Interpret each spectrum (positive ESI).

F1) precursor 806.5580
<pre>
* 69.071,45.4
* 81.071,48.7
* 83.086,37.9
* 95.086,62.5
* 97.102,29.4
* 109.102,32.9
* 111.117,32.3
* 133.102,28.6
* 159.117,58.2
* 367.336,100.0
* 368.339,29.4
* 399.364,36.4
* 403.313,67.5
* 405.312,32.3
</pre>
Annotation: By mass alone: 133.102 C10H13+, 111.117 C8H15+, 109.102 C8H13+, 97.102 C7H13+, 95.086 C7H11+, 83.086 C6H11+, 81.071 C6H9+, 69.071 C5H9+. Eluted at 16.5 min.

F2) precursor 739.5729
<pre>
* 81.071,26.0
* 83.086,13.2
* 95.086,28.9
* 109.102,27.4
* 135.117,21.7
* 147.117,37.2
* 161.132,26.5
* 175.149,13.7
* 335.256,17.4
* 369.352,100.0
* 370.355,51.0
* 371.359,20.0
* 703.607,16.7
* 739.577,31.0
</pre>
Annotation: By mass alone: 147.117 C11H15+, 135.117 C10H15+, 109.102 C8H13+, 95.086 C7H11+, 83.086 C6H11+, 81.071 C6H9+. Eluted at 16.5 min.

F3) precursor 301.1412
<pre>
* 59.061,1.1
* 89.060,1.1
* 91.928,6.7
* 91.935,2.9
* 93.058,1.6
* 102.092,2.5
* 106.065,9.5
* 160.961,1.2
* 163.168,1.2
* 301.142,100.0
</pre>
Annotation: By mass alone: 106.065 C7H8N+, 89.060 C4H9O2+, 59.061 C2H7N2+. Eluted at 16.5 min.

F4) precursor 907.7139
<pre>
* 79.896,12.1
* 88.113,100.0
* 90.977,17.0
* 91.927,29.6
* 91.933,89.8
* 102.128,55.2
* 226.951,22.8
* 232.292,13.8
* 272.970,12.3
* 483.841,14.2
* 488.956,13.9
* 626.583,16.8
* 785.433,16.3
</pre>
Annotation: The ion is C56H100KO6+. Another ion of the same compound would help confirm this. Eluted at 16.4 min.

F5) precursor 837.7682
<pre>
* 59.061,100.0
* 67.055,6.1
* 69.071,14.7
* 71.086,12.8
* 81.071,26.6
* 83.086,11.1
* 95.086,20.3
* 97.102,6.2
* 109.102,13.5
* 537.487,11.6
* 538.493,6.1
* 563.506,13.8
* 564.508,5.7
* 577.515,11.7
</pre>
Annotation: Ion formula probably C52H102NO6+. Likely class: Glycerolipids. The selected precursor is its M+1 isotope peak. Eluted at 16.5 min.

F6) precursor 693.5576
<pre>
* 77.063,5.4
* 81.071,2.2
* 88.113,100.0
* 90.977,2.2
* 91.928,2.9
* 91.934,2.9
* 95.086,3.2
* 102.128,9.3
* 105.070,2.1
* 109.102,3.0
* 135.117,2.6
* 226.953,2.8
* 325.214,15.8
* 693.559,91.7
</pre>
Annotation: Ion formula probably C47H74NaO2+. Eluted at 16.4 min.

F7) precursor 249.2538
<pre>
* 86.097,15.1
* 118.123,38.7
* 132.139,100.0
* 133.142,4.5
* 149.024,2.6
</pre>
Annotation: By mass alone: 132.139 C7H18NO+, 118.123 C6H16NO+. Eluted at 16.4 min.

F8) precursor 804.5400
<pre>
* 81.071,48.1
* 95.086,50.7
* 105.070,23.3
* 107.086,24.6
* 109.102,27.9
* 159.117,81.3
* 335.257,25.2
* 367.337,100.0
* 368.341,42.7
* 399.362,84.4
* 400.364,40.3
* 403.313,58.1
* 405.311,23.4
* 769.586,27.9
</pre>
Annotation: By mass alone: 109.102 C8H13+, 107.086 C8H11+, 105.070 C8H9+, 95.086 C7H11+, 81.071 C6H9+. Eluted at 16.4 min.

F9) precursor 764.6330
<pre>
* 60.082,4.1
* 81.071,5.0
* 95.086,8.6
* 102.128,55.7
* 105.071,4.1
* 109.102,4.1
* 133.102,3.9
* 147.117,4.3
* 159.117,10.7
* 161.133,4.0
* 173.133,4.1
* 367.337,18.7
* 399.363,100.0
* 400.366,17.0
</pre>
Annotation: By mass alone: 102.128 C6H16N+, 95.086 C7H11+, 81.071 C6H9+. Eluted at 16.2 min.

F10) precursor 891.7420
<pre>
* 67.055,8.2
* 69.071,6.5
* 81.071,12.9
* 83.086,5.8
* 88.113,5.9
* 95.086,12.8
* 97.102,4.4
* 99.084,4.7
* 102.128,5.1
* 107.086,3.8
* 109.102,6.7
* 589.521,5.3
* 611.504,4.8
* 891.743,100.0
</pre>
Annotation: Ion formula probably C56H100NaO6+. Eluted at 16.3 min.
Peak assignments: 67.055: C5H7+ | 69.071: C5H9+ | 81.071: C6H9+ | 83.086: C6H11+ | 95.086: C7H11+ | 97.102: C7H13+ | 107.086: C8H11+ | 109.102: C8H13+ | 891.743: precursor

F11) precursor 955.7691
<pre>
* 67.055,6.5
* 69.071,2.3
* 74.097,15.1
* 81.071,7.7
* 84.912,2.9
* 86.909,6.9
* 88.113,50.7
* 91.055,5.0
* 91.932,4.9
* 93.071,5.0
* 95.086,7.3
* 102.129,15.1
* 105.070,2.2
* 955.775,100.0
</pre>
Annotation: Ion formula probably C61H104NaO6+. Eluted at 16.4 min.

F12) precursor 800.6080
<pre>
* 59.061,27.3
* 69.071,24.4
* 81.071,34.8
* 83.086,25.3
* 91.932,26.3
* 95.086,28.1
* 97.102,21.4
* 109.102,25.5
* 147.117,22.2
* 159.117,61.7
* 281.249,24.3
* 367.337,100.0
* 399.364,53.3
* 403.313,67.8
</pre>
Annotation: By mass alone: 109.102 C8H13+, 97.102 C7H13+, 95.086 C7H11+, 83.086 C6H11+, 81.071 C6H9+, 69.071 C5H9+, 59.061 C2H7N2+. Eluted at 16.4 min.

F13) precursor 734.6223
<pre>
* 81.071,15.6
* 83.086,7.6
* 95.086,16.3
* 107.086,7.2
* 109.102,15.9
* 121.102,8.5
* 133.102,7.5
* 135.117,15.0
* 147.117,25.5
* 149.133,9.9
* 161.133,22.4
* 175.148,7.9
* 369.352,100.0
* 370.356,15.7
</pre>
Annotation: By mass alone: 149.133 C11H17+, 147.117 C11H15+, 135.117 C10H15+, 133.102 C10H13+, 121.102 C9H13+, 109.102 C8H13+, 107.086 C8H11+, 95.086 C7H11+, 83.086 C6H11+, 81.071 C6H9+. Eluted at 16.4 min.

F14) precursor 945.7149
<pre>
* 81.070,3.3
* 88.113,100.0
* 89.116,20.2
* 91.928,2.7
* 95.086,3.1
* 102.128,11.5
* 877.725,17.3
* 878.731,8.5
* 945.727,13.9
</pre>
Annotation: By mass alone: 102.128 C6H16N+, 88.113 C5H14N+. Eluted at 16.3 min.

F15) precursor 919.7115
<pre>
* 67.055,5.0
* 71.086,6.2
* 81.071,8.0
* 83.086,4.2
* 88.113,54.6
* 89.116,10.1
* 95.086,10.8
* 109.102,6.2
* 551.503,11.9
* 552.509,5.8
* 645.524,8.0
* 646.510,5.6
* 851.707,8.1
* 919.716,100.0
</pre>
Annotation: The ion is C57H100KO6+. Another ion of the same compound would help confirm this. Eluted at 16.2 min.

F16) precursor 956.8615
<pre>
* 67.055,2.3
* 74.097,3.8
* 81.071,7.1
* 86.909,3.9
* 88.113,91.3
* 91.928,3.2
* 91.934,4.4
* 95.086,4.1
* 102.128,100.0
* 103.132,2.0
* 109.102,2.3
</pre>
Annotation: Ion formula probably C61H114NO6+. This scan alone may not settle the call. Eluted at 16.3 min.
Peak assignments: 81.071: C6H9+ | 95.086: C7H11+

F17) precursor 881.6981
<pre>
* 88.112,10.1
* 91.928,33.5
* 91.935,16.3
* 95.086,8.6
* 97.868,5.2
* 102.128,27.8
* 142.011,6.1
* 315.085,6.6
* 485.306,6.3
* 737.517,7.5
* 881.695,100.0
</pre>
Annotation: By mass alone: 102.128 C6H16N+, 95.086 C7H11+, 88.112 C5H14N+. Eluted at 16.4 min.

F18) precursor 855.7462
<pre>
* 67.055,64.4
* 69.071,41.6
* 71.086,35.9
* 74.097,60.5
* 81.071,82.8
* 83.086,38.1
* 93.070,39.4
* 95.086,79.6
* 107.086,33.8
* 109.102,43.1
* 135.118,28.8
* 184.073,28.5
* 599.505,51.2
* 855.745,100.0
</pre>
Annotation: By mass alone: 135.118 C10H15+, 109.102 C8H13+, 107.086 C8H11+, 95.086 C7H11+, 93.070 C7H9+, 83.086 C6H11+, 81.071 C6H9+, 74.097 C4H12N+, 71.086 C5H11+, 69.071 C5H9+, 67.055 C5H7+. Eluted at 16.2 min.

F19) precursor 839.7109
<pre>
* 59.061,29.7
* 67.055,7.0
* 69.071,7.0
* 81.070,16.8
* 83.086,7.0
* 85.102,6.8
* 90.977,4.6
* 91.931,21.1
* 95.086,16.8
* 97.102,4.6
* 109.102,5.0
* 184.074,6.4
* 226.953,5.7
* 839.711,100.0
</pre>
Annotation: The ion is C52H96NaO6+. Likely class: Glycerolipids. This scan alone may not settle the call. Eluted at 16.3 min.
Peak assignments: 67.055: C5H7+ | 69.071: C5H9+ | 81.070: C6H9+ | 83.086: C6H11+ | 85.102: C6H13+ | 95.086: C7H11+ | 97.102: C7H13+ | 109.102: C8H13+ | 839.711: precursor

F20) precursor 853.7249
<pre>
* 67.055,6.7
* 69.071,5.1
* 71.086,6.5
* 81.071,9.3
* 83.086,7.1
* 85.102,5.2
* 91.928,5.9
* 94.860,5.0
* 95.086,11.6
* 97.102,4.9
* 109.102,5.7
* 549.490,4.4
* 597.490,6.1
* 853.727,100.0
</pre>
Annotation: Ion formula probably C53H98NaO6+. Eluted at 16.5 min.
Peak assignments: 67.055: C5H7+ | 69.071: C5H9+ | 71.086: C5H11+ | 81.071: C6H9+ | 83.086: C6H11+ | 85.102: C6H13+ | 95.086: C7H11+ | 97.102: C7H13+ | 109.102: C8H13+ | 597.490: C37H66NaO4+ | 853.727: precursor

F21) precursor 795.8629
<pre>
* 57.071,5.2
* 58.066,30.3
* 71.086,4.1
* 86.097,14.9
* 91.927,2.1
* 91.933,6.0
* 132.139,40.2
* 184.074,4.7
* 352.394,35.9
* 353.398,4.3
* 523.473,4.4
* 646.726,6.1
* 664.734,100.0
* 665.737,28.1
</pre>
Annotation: By mass alone: 132.139 C7H18NO+, 86.097 C5H12N+, 58.066 C3H8N+, 57.071 C4H9+. Eluted at 16.3 min.

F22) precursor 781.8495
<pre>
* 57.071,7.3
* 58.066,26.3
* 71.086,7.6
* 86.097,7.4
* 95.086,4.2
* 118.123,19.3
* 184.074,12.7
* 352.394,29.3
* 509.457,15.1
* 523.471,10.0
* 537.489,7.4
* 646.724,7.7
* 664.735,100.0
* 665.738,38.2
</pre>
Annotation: By mass alone: 118.123 C6H16NO+, 86.097 C5H12N+, 71.086 C5H11+, 58.066 C3H8N+, 57.071 C4H9+. Eluted at 16.4 min.

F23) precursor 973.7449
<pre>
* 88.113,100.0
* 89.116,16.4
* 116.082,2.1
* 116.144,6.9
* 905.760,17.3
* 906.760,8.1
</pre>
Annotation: By mass alone: 116.144 C7H18N+, 88.113 C5H14N+. Eluted at 16.5 min.

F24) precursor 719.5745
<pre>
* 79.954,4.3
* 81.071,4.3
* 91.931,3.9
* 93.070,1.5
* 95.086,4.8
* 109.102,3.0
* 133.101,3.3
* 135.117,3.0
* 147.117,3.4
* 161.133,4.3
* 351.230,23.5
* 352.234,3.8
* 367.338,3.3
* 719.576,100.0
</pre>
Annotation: Tentatively the lipid CE 22:6 (C49H76O2, [M+Na]+). Eluted at 16.6 min.
Peak assignments: 81.071: C6H9+ | 93.070: C7H9+ | 95.086: C7H11+ | 109.102: C8H13+ | 133.101: C10H13+ | 135.117: C10H15+ | 147.117: C11H15+ | 161.133: C12H17+ | 351.230: C22H32NaO2+ | 719.576: precursor

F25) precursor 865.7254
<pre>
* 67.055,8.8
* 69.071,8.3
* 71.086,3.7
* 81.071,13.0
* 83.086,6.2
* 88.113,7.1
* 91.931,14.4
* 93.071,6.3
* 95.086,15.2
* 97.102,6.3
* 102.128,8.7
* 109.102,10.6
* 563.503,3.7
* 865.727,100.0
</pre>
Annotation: C54H98NaO6+; most likely C54H98O6 as [M+Na]+. No structure assigned. Likely class: Glycerolipids. Eluted at 16.3 min.
Peak assignments: 67.055: C5H7+ | 69.071: C5H9+ | 71.086: C5H11+ | 81.071: C6H9+ | 83.086: C6H11+ | 93.071: C7H9+ | 95.086: C7H11+ | 97.102: C7H13+ | 109.102: C8H13+ | 865.727: precursor

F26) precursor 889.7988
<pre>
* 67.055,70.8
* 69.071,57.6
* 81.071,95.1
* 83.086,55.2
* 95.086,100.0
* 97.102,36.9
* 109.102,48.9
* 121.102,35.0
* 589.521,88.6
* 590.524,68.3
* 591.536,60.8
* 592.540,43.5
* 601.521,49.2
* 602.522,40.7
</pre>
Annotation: The ion is C56H106NO6+. Likely class: Glycerolipids. The selected precursor is its M+1 isotope peak. Eluted at 16.6 min.

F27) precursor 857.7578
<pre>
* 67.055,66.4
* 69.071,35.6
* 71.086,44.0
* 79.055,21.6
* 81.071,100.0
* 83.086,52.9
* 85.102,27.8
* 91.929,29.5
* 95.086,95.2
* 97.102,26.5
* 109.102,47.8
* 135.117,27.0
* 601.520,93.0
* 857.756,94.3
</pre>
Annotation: C55H101O6+; most likely C55H100O6 as [M+H]+. No structure assigned. Eluted at 16.5 min.
Peak assignments: 67.055: C5H7+ | 69.071: C5H9+ | 71.086: C5H11+ | 79.055: C6H7+ | 81.071: C6H9+ | 83.086: C6H11+ | 85.102: C6H13+ | 95.086: C7H11+ | 97.102: C7H13+ | 109.102: C8H13+ | 135.117: C10H15+ | 601.520: C39H69O4+ | 857.756: precursor

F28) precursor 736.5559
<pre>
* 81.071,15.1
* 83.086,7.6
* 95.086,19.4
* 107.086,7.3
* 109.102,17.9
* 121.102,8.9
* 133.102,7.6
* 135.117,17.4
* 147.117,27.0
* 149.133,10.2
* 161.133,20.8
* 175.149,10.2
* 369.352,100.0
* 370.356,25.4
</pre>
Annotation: By mass alone: 149.133 C11H17+, 147.117 C11H15+, 135.117 C10H15+, 133.102 C10H13+, 121.102 C9H13+, 109.102 C8H13+, 107.086 C8H11+, 95.086 C7H11+, 83.086 C6H11+, 81.071 C6H9+. Eluted at 16.6 min.

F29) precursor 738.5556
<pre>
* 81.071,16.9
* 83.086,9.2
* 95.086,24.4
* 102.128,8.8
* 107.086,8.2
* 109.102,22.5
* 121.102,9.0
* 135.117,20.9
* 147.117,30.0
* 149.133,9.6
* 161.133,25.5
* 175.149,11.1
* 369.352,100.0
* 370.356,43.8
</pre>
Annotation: By mass alone: 149.133 C11H17+, 147.117 C11H15+, 135.117 C10H15+, 121.102 C9H13+, 109.102 C8H13+, 107.086 C8H11+, 102.128 C6H16N+, 95.086 C7H11+, 83.086 C6H11+, 81.071 C6H9+. Eluted at 16.5 min.

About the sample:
Sample origin: Homo sapiens
Mass spectrometer: Q-Exactive
Study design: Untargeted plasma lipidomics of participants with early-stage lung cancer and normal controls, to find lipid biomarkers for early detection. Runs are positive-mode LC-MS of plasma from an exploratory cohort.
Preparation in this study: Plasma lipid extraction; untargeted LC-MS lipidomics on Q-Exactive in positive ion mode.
Method: positive mode LC-MS, Q-Exactive
Clinical group: normal control
Material: plasma
Study: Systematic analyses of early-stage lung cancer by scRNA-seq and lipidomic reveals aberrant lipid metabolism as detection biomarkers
